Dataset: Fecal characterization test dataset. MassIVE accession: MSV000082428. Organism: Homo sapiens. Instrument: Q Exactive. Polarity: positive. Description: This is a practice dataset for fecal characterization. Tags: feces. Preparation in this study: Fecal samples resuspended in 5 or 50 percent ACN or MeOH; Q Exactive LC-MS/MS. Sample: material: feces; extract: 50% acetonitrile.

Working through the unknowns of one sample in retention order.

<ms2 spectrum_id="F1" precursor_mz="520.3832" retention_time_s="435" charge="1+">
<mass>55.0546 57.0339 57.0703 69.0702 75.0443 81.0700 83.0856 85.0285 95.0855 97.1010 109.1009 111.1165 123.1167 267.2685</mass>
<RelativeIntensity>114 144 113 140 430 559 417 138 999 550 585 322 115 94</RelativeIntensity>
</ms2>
Tentative formulas, best first: C27H54NO8+ (score 0.80, explains 97%). Assuming C27H54NO8+: fragments: 267.2685 C18H35O+, 123.1167 C9H15+, 111.1165 C8H15+, 109.1009 C8H13+, 97.1010 C7H13+, 95.0855 C7H11+, 85.0285 C4H5O2+, 83.0856 C6H11+, 81.0700 C6H9+, 75.0443 C3H7O2+, 69.0702 C5H9+, 57.0703 C4H9+, 57.0339 C3H5O+, 55.0546 C4H7+.

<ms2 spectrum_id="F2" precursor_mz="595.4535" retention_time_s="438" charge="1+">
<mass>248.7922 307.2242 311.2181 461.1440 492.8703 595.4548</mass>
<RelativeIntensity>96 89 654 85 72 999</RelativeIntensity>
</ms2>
Tentative formulas, best first: C33H64NaO7+ (score 0.24, explains 56%).

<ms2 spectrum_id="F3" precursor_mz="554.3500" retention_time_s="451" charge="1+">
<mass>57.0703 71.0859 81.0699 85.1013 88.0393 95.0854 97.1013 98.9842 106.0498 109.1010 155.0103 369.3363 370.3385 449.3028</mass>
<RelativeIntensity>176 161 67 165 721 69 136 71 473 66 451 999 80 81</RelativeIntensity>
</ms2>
Low-mass fragments fit 109.1010 C8H13+, 106.0498 C3H8NO3+, 97.1013 C7H13+, 95.0854 C7H11+, 88.0393 C3H6NO2+, 85.1013 C6H13+, 81.0699 C6H9+, 71.0859 C5H11+, 57.0703 C4H9+.

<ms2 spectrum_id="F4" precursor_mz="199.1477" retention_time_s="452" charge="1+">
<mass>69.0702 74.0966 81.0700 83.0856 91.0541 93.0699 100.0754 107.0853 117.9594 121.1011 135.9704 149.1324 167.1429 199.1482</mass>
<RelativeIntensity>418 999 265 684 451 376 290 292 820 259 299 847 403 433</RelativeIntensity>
<ann>"C5H9+" "" "C6H9+" "C6H11+" "C7H7+" "C7H9+" "" "C8H11+ (C7H8 lost)" "" "C9H13+ (C6H6 lost)" "" "C11H17+ (C4H2 lost)" "" "precursor"</ann>
</ms2>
The ion is C15H19+.

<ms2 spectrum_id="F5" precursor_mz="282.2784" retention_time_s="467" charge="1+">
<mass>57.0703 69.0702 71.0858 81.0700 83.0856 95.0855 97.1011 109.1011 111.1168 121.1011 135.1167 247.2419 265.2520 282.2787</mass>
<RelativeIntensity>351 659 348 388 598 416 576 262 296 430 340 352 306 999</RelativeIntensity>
<ann>"C4H9+" "C5H9+" "C5H11+" "C6H9+" "C6H11+" "C7H11+" "C7H13+" "C8H13+" "C8H15+" "C9H13+" "C10H15+" "C18H31+ (H2O + NH3 lost)" "C18H33O+ (NH3 lost)" "precursor"</ann>
</ms2>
Likely formula C18H35NO ([M+H]+, ion C18H36NO+).

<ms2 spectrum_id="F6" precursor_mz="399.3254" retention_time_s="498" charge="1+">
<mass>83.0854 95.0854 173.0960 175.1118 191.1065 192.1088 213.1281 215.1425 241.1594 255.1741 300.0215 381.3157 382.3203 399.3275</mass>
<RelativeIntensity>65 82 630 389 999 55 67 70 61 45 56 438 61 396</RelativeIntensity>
<ann>"C6H11+" "C7H11+" "C12H13O+" "C12H15O+" "C12H15O2+" "" "C15H17O+" "C15H19O+" "C17H21O+" "C18H23O+" "" "C27H41O+ (H2O lost)" "" "precursor"</ann>
</ms2>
Likely formula C27H42O2 ([M+H]+, ion C27H43O2+).
Candidates for C27H42O2 [M+H]+, with the chance of each: CC(C)CCCC(C)C1CCC2C3=C(CCC21C)C1(C)CCC(O)CC1=CC3=O, p=0.44; CC1=C(C=CC2=CCCC3(C)C2CCC3C(C)CCCC(C)C)CC(O)CC1=O, p=0.06; other, p=0.50

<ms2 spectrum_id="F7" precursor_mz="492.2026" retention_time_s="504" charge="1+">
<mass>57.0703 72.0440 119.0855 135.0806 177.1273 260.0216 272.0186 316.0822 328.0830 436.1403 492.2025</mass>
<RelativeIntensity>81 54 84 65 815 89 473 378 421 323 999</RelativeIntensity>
<ann>"C4H9+" "C3H6NO+" "C9H11+" "C9H11O+" "C12H17O+" "" "C14H10NOS2+" "C17H18NOS2+" "C18H18NOS2+" "C25H26NO2S2+ (C4H8 lost)" "precursor"</ann>
</ms2>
Tentative composition C29H34NO2S2+.

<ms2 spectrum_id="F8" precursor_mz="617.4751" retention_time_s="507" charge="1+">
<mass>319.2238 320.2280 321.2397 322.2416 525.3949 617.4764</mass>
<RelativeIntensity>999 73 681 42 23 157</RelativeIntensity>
<ann>"C18H32NaO3+" "" "C18H34NaO3+" "" "" "precursor"</ann>
</ms2>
Likely formula C36H66O6 ([M+Na]+, ion C36H66NaO6+).

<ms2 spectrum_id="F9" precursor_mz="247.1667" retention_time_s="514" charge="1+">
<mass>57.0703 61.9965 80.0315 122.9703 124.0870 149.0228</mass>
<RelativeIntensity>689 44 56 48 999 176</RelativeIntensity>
<ann>"C4H9+" "" "" "" "C6H10N3+" ""</ann>
</ms2>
Tentative composition C12H19N6+.

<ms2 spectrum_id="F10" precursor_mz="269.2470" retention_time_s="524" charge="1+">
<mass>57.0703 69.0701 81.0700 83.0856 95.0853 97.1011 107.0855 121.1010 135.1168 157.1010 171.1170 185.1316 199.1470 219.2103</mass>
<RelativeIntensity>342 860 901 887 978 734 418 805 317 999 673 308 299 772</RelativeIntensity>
<ann>"C4H9+" "C5H9+" "C6H9+" "C6H11+" "C7H11+" "C7H13+" "C8H11+" "C9H13+" "C10H15+" "" "" "" "" "C16H27+ (CH6O2 lost)"</ann>
</ms2>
The ion is C17H33O2+.

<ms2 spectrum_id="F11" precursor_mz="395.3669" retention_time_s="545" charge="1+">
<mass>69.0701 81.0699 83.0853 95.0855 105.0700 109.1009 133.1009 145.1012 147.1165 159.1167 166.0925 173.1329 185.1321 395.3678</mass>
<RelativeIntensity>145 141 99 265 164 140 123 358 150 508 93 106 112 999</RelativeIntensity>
<ann>"C5H9+" "C6H9+" "C6H11+" "C7H11+" "C8H9+" "C8H13+" "C10H13+" "C11H13+" "C11H15+" "C12H15+" "" "C13H17+" "C14H17+" "precursor"</ann>
</ms2>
Tentative composition C29H47+.

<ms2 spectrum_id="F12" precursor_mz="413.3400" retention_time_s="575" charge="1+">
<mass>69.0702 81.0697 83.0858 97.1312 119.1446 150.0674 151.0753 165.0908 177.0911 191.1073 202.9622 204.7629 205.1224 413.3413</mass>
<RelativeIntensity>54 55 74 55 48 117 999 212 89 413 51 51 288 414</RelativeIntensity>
<ann>"C5H9+" "C6H9+" "C6H11+" "" "" "C9H10O2+•" "C9H11O2+" "C10H13O2+" "C11H13O2+" "C12H15O2+" "" "" "C13H17O2+" "precursor"</ann>
</ms2>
Tentatively CC(C)=CCCC(C)CCCC(C)=CCCC1(C)CCc2cc(O)c(C)c(C)c2O1 or a related isomer (C28H44O2, [M+H]+).
Candidates for C28H44O2 [M+H]+, with the chance of each: CC(C)=CCCC(C)CCCC(C)=CCCC1(C)CCc2cc(O)c(C)c(C)c2O1, p=0.20; CC(=CCCC1(C)CCc2c(C)c(O)cc(C)c2O1)CCC=C(C)CCCC(C)C, p=0.20; C=CC(C(C)CCC=C(C)CCCC(C)C)C1(C)CCc2c(C)c(O)cc(C)c2O1, p=0.03; other, p=0.57

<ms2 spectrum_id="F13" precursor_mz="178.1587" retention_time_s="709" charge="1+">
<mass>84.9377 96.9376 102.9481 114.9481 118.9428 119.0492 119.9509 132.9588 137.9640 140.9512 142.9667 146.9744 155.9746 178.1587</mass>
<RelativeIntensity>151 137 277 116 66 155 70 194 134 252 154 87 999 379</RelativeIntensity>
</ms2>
Tentative composition C12H20N+. The call may need more than this one scan. Some main peaks are unassigned, so the spectrum may be mixed.

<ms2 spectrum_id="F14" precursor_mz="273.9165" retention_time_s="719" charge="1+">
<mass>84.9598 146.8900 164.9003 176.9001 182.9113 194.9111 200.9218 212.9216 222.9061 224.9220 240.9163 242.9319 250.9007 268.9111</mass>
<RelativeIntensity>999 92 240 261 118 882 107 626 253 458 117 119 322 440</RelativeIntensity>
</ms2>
Reads as inorganic or metal-containing ion.
